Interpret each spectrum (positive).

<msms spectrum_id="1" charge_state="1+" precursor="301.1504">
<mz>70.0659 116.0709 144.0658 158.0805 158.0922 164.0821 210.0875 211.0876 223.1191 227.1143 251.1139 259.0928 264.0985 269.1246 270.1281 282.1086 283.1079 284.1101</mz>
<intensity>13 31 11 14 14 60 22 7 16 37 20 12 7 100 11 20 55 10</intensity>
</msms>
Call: Losses from the precursor: CH4O to 269.1246, C3H9NO2 to 210.0875. Small ions: 164.0821 C8H10N3O+, 144.0658 C6H10NO3+, 116.0709 C5H10NO2+. Eluted at 8.1 min.

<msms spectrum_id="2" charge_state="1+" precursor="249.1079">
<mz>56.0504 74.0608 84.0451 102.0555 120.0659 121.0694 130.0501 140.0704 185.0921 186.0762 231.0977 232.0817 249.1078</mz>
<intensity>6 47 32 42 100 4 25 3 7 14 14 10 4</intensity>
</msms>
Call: Tentatively gamma-glutamylthreonine, CC(O)C(NC(=O)CCC(N)C(=O)O)C(=O)O (C9H16N2O6, [M+H]+). Estimated probability 0.68. Eluted at 8.1 min.
Peaks: 249.1078 = C9H17N2O6+ precursor; 232.0817 = C9H14NO6+ (NH3 lost); 231.0977 = C9H15N2O5+ (H2O lost); 186.0762 = C8H12NO4+ (CH5NO2 lost); 185.0921 = C8H13N2O3+ (CH2O2 + H2O lost); 130.0501 = C5H8NO3+; 120.0659 = C4H10NO3+; 102.0555 = C4H8NO2+; 84.0451 = C4H6NO+; 74.0608 = C3H8NO+; 56.0504 = C3H6N+
Structure candidates for C9H16N2O6 [M+H]+, most likely first: gamma-glutamylthreonine, CC(O)C(NC(=O)CCC(N)C(=O)O)C(=O)O (0.68); something else (0.32)

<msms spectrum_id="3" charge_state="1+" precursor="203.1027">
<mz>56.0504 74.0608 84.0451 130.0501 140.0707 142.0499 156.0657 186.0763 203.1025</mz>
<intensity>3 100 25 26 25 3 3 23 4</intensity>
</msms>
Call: Ion C8H15N2O4+, likely [M+H]+ of C8H14N2O4; structure open. Class: Carboxylic acids and derivatives. Estimated probability 0.88. Eluted at 8.1 min.
Peaks: 203.1025 = C8H15N2O4+ precursor; 186.0763 = C8H12NO4+ (NH3 lost); 140.0707 = C7H10NO2+ (CH5NO2 lost); 130.0501 = C5H8NO3+ (C3H7NO lost); 84.0451 = C4H6NO+; 74.0608 = C3H8NO+
Structure candidates for C8H14N2O4 [M+H]+, most likely first: 2-amino-5-oxo-5-(2-oxopropylamino)pentanoic acid, CC(=O)CNC(=O)CCC(N)C(=O)O (0.32); Coprine, NC(CCC(=O)NC1(O)CC1)C(=O)O (0.09); something else (0.59)

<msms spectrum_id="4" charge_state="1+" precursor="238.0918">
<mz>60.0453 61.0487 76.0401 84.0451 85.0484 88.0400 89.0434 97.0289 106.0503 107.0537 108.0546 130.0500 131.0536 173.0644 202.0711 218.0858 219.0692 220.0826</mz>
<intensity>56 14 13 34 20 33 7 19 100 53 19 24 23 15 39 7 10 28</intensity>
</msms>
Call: Best ion formula, uncertain: C8H16NO7+. Estimated probability 0.61. Eluted at 8.1 min.
Peaks: 220.0826 = C8H14NO6+ (H2O lost); 202.0711 = C8H12NO5+ (2 H2O lost); 130.0500 = C5H8NO3+; 106.0503 = C3H8NO3+; 97.0289 = C5H5O2+; 88.0400 = C3H6NO2+; 84.0451 = C4H6NO+; 76.0401 = C2H6NO2+; 60.0453 = C2H6NO+

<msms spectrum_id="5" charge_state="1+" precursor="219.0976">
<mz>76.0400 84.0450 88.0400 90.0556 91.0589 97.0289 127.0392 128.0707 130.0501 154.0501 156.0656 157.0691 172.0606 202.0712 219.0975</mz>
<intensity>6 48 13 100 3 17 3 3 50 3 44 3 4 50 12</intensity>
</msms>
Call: [M+H]+ of C8H14N2O5, probably gamma-glutamyl-beta-alanine, NC(CCC(=O)NCCC(=O)O)C(=O)O. Estimated probability 0.76. Eluted at 8.2 min.
Peaks: 219.0975 = C8H15N2O5+ precursor; 202.0712 = C8H12NO5+ (NH3 lost); 172.0606 = C7H10NO4+ (CH5NO lost); 156.0656 = C7H10NO3+ (CH5NO2 lost); 130.0501 = C5H8NO3+ (C3H7NO2 lost); 97.0289 = C5H5O2+; 90.0556 = C3H8NO2+; 88.0400 = C3H6NO2+; 84.0450 = C4H6NO+; 76.0400 = C2H6NO2+
Structure candidates for C8H14N2O5 [M+H]+, most likely first: gamma-glutamyl-beta-alanine, NC(CCC(=O)NCCC(=O)O)C(=O)O (0.76); CC(NC(=O)CCC(N)C(=O)O)C(=O)O (0.04); something else (0.20)

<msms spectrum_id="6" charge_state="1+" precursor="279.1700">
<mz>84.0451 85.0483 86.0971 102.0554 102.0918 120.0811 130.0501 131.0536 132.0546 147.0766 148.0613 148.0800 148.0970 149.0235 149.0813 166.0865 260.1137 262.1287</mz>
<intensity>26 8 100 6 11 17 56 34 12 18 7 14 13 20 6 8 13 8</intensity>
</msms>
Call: Small ions: 149.0235 C8H5O3+, 148.0970 C6H14NO3+, 147.0766 C5H11N2O3+, 130.0501 C5H8NO3+, 120.0811 C8H10N+, 102.0918 C5H12NO+, 102.0554 C4H8NO2+, 86.0971 C5H12N+, 84.0451 C4H6NO+. Eluted at 8.2 min.

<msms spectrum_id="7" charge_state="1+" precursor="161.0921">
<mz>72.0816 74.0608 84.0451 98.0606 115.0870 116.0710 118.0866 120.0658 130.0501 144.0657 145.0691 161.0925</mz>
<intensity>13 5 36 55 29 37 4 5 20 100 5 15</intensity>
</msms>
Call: Tentatively 5-amino-2-(methylamino)-5-oxopentanoic acid, CNC(CCC(N)=O)C(=O)O (C6H12N2O3, [M+H]+). Estimated probability 0.65. Eluted at 8.2 min.
Peaks: 161.0925 = C6H13N2O3+ precursor; 144.0657 = C6H10NO3+ (NH3 lost); 130.0501 = C5H8NO3+ (CH5N lost); 120.0658 = C4H10NO3+ (C2H3N lost); 118.0866 = C5H12NO2+ (HNCO lost); 116.0710 = C5H10NO2+ (CH3NO lost); 115.0870 = C5H11N2O+ (CH2O2 lost); 98.0606 = C5H8NO+ (CH5NO2 lost); 84.0451 = C4H6NO+ (C2H7NO2 lost); 74.0608 = C3H8NO+ (C3H5NO2 lost); 72.0816 = C4H10N+ (C2H3NO3 lost)
Structure candidates for C6H12N2O3 [M+H]+, most likely first: 5-amino-2-(methylamino)-5-oxopentanoic acid, CNC(CCC(N)=O)C(=O)O (0.65); something else (0.35)

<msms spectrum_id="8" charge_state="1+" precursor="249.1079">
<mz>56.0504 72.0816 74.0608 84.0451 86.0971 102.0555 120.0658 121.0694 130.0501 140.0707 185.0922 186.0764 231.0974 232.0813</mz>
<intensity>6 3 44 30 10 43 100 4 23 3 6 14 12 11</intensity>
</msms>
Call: Tentatively gamma-glutamylthreonine, CC(O)C(NC(=O)CCC(N)C(=O)O)C(=O)O (C9H16N2O6, [M+H]+). Class: Carboxylic acids and derivatives. Estimated probability 0.67. Eluted at 8.3 min.
Peaks: 231.0974 = C9H15N2O5+ (H2O lost); 186.0764 = C8H12NO4+ (CH5NO2 lost); 185.0922 = C8H13N2O3+ (CH2O2 + H2O lost); 130.0501 = C5H8NO3+; 120.0658 = C4H10NO3+; 102.0555 = C4H8NO2+; 86.0971 = C5H12N+; 84.0451 = C4H6NO+; 74.0608 = C3H8NO+; 56.0504 = C3H6N+
Structure candidates for C9H16N2O6 [M+H]+, most likely first: gamma-glutamylthreonine, CC(O)C(NC(=O)CCC(N)C(=O)O)C(=O)O (0.67); something else (0.33)

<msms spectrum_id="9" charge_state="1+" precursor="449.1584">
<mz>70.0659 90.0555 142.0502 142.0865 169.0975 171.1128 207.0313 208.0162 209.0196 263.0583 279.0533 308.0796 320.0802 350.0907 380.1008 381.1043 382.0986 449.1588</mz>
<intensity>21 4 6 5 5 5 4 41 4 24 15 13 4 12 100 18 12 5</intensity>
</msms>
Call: Ion C21H26ClN4O5+, likely [M+H]+ of C21H25ClN4O5; structure open. Eluted at 8.4 min.

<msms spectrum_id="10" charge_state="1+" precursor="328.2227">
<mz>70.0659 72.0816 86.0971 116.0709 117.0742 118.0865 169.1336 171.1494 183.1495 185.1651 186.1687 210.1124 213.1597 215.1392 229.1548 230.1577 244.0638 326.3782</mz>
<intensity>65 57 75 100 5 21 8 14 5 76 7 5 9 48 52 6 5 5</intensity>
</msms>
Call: Tentatively Leu-Val-Pro, CC(C)CC(N)C(=O)NC(C(=O)N1CCCC1C(=O)O)C(C)C or a related isomer (C16H29N3O4, [M+H]+). Estimated probability 0.51. Eluted at 8.4 min.
Peaks: 229.1548 = C11H21N2O3+ (C5H9NO lost); 215.1392 = C10H19N2O3+; 213.1597 = C11H21N2O2+; 210.1124 = C11H16NO3+; 185.1651 = C10H21N2O+; 183.1495 = C10H19N2O+; 171.1494 = C9H19N2O+; 169.1336 = C9H17N2O+; 118.0865 = C5H12NO2+; 116.0709 = C5H10NO2+; 86.0971 = C5H12N+; 72.0816 = C4H10N+; 70.0659 = C4H8N+
Structure candidates for C16H29N3O4 [M+H]+, most likely first: Ile-Val-Pro, CCC(C)C(N)C(=O)NC(C(=O)N1CCCC1C(=O)O)C(C)C (0.14); Leu-Val-Pro, CC(C)CC(N)C(=O)NC(C(=O)N1CCCC1C(=O)O)C(C)C (0.06); Val-Ile-Pro, CCC(C)C(NC(=O)C(N)C(C)C)C(=O)N1CCCC1C(=O)O (0.06); something else (0.74)

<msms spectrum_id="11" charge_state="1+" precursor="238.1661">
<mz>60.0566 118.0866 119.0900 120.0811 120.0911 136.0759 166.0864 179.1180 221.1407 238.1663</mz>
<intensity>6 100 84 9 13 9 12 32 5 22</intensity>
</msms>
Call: Composition C11H20N5O+; not identified further. This scan alone may not settle the call. Some main peaks are unassigned, so the spectrum may be mixed. Eluted at 8.5 min.

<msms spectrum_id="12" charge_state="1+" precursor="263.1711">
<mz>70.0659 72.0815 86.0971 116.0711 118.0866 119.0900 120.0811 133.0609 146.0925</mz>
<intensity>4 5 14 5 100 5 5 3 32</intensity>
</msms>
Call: Best ion formula, uncertain: C10H23N4O4+. This ion alone may not settle the call. Estimated probability 0.73. Eluted at 8.6 min.
Peaks: 146.0925 = C5H12N3O2+; 120.0811 = C8H10N+; 118.0866 = C5H12NO2+; 116.0711 = C5H10NO2+; 86.0971 = C5H12N+; 72.0815 = C4H10N+; 70.0659 = C4H8N+

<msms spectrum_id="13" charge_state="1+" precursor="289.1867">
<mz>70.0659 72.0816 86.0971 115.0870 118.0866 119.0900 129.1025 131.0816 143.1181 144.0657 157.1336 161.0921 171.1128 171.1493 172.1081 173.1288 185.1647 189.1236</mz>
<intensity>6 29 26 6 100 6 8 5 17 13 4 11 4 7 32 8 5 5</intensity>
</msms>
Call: Small ions: 173.1288 C8H17N2O2+, 161.0921 C6H13N2O3+, 144.0657 C6H10NO3+, 143.1181 C7H15N2O+, 131.0816 C5H11N2O2+, 129.1025 C6H13N2O+, 118.0866 C5H12NO2+, 115.0870 C5H11N2O+, 86.0971 C5H12N+. Eluted at 8.6 min.

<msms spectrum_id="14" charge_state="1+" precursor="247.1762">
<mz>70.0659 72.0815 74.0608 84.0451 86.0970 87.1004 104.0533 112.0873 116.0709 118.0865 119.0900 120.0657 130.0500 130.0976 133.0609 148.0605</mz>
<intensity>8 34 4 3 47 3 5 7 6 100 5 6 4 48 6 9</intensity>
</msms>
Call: Candidate ion formulas, none certain: C10H23N4O3+, score 0.25. Small ions: 130.0976 C5H12N3O+, 120.0657 C4H10NO3+, 118.0865 C5H12NO2+, 116.0709 C5H10NO2+, 112.0873 C5H10N3+, 86.0970 C5H12N+. Eluted at 8.6 min.

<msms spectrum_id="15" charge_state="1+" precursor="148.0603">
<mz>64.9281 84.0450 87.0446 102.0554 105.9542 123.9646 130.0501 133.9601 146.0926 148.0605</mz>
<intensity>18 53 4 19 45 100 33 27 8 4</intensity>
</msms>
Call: C5H9NO4, seen as [M+H]+; assigned to glutamic acid, NC(CCC(=O)O)C(=O)O. Some main peaks are unassigned, so the spectrum may be mixed. Eluted at 8.7 min.

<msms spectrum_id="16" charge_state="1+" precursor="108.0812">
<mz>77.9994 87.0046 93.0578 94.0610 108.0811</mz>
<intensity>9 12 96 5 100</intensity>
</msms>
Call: [M+H]+ of C7H9N; probably N-Methylaniline, CNc1ccccc1 or a near isomer. Class: Organonitrogen compounds. Estimated probability 0.82. Eluted at 8.7 min.
Peaks: 108.0811 = C7H10N+ precursor; 93.0578 = C6H7N+•
Structure candidates for C7H9N [M+H]+, most likely first: N-Methylaniline, CNc1ccccc1 (0.23); something else (0.77)

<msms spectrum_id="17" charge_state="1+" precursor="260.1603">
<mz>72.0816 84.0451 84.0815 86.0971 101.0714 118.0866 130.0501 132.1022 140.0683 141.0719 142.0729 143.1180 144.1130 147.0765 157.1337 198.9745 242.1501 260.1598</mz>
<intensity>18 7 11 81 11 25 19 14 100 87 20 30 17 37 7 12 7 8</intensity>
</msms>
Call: Ion C11H22N3O4+, likely [M+H]+ of C11H21N3O4; structure open. Class: Carboxylic acids and derivatives. Estimated probability 0.82. Eluted at 8.7 min.
Peaks: 260.1598 = C11H22N3O4+ precursor; 242.1501 = C11H20N3O3+ (H2O lost); 157.1337 = C8H17N2O+; 147.0765 = C5H11N2O3+; 144.1130 = C6H14N3O+; 143.1180 = C7H15N2O+; 132.1022 = C6H14NO2+; 130.0501 = C5H8NO3+; 118.0866 = C5H12NO2+; 101.0714 = C4H9N2O+; 86.0971 = C5H12N+; 84.0815 = C5H10N+; 84.0451 = C4H6NO+; 72.0816 = C4H10N+
Structure candidates for C11H21N3O4 [M+H]+, most likely first: leucyl-glutamine, CC(C)CC(N)C(=O)NC(CCC(N)=O)C(=O)O (0.12); Leucyl-Gamma-glutamate, CC(C)CC(N)C(=O)NC(=O)CCC(N)C(=O)O (0.06); something else (0.82)

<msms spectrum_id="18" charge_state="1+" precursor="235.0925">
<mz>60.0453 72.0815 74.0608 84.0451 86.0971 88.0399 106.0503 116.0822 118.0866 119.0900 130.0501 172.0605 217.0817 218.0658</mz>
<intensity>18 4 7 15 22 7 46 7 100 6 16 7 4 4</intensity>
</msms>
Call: Tentatively NC(CCC(=O)NC(CO)C(=O)O)C(=O)O or a related isomer (C8H14N2O6, [M+H]+). Estimated probability 0.50. Eluted at 8.7 min.
Peaks: 218.0658 = C8H12NO6+ (NH3 lost); 172.0605 = C7H10NO4+ (CH5NO2 lost); 130.0501 = C5H8NO3+; 118.0866 = C5H12NO2+; 106.0503 = C3H8NO3+; 88.0399 = C3H6NO2+; 86.0971 = C5H12N+; 84.0451 = C4H6NO+; 74.0608 = C3H8NO+; 72.0815 = C4H10N+; 60.0453 = C2H6NO+
Structure candidates for C8H14N2O6 [M+H]+, most likely first: NC(CCC(=O)NC(CO)C(=O)O)C(=O)O (0.35); something else (0.65)

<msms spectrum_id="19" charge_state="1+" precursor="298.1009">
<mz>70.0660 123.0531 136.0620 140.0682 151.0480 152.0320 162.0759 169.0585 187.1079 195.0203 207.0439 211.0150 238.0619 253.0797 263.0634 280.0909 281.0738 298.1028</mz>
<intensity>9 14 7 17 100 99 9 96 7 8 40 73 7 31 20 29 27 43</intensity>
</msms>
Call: [M+Na]+ of C10H17N3O6, probably gamma-Glutamylglutamine, NC(=O)CCC(NC(=O)CCC(N)C(=O)O)C(=O)O. Estimated probability 0.81. Eluted at 8.8 min.
Peaks: 298.1028 = C10H17N3NaO6+ precursor; 280.0909 = C10H15N3NaO5+ (H2O lost); 253.0797 = C9H14N2NaO5+ (CH3NO lost); 187.1079 = C8H15N2O3+; 169.0585 = C5H10N2NaO3+; 162.0759 = C6H12NO4+; 152.0320 = C5H7NNaO3+; 151.0480 = C5H8N2NaO2+; 140.0682 = C5H11NNaO2+; 123.0531 = C4H8N2NaO+; 70.0660 = C4H8N+
Structure candidates for C10H17N3O6 [M+Na]+, most likely first: gamma-Glutamylglutamine, NC(=O)CCC(NC(=O)CCC(N)C(=O)O)C(=O)O (0.81); something else (0.19)

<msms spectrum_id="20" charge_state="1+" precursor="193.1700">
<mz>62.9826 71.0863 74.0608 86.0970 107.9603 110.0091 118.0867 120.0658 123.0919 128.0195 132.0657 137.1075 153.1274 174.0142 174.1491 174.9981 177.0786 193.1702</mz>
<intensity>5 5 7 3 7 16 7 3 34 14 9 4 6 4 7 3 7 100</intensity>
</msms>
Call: Best ion formula, uncertain: C12H21N2+. Eluted at 8.8 min.

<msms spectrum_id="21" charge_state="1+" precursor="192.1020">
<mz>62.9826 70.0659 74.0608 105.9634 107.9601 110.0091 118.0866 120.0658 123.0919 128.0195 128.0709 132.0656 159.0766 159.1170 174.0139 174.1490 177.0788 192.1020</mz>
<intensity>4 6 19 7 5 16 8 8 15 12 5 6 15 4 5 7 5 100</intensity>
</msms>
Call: Best ion formula, uncertain: C11H14NO2+. Eluted at 8.8 min.

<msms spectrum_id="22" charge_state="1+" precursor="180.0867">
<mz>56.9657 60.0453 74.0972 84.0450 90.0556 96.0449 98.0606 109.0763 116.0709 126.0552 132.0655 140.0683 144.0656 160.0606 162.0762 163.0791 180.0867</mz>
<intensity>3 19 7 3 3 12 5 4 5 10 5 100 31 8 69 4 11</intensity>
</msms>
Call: Ion C6H14NO5+, likely [M+H]+ of C6H13NO5; structure open. Estimated probability 0.98. Eluted at 8.9 min.
Peaks: 180.0867 = C6H14NO5+ precursor; 162.0762 = C6H12NO4+ (H2O lost); 144.0656 = C6H10NO3+ (2 H2O lost); 132.0655 = C5H10NO3+ (CH4O2 lost); 126.0552 = C6H8NO2+ (3 H2O lost); 116.0709 = C5H10NO2+ (CH2O2 + H2O lost); 98.0606 = C5H8NO+ (CH6O4 lost); 96.0449 = C5H6NO+ (CH8O4 lost); 74.0972 = C4H12N+; 60.0453 = C2H6NO+
Structure candidates for C6H13NO5 [M+H]+, most likely first: Nojirimycin, OCC1NC(O)C(O)C(O)C1O (0.10); Glucosamine, NC1C(O)OC(CO)C(O)C1O (0.05); something else (0.85)

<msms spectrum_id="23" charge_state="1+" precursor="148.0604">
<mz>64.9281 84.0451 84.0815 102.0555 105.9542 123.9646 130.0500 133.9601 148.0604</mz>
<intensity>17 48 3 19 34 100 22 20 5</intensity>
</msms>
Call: Composition C5H10NO4+; not identified further. Some main peaks are unassigned, so the spectrum may be mixed. Eluted at 8.9 min.

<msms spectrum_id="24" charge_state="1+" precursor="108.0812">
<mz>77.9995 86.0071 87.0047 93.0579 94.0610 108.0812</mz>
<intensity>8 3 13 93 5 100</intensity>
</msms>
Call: [M+H]+ of C7H9N; probably N-Methylaniline, CNc1ccccc1 or a near isomer. Estimated probability 0.82. Eluted at 8.9 min.
Peaks: 108.0812 = C7H10N+ precursor; 93.0579 = C6H7N+•
Structure candidates for C7H9N [M+H]+, most likely first: N-Methylaniline, CNc1ccccc1 (0.46); something else (0.54)

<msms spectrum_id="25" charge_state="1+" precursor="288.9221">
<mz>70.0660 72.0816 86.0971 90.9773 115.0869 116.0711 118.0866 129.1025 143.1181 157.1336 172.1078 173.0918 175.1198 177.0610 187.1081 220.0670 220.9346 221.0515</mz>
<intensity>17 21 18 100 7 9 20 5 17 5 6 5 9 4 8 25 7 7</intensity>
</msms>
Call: Small ions: 86.0971 C5H12N+. Eluted at 8.9 min.

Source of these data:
Organism: Streptomyces nojiriensis
Acquired on: Q Exactive HF
Material: culture extract
Strain: JCM 3382
Genotype: wild type
Genome: CP071139
Data set: LC-MS/MS analaysis of Streptomyces nojiriensis JCM 3382 for secondary metabolite screening
Tags: Streptomyces nojiriensis JCM 3382, antibiotics, nojirimycin, biosynthetic gene cluster, secondary metabolism, comparative genomics
Accession: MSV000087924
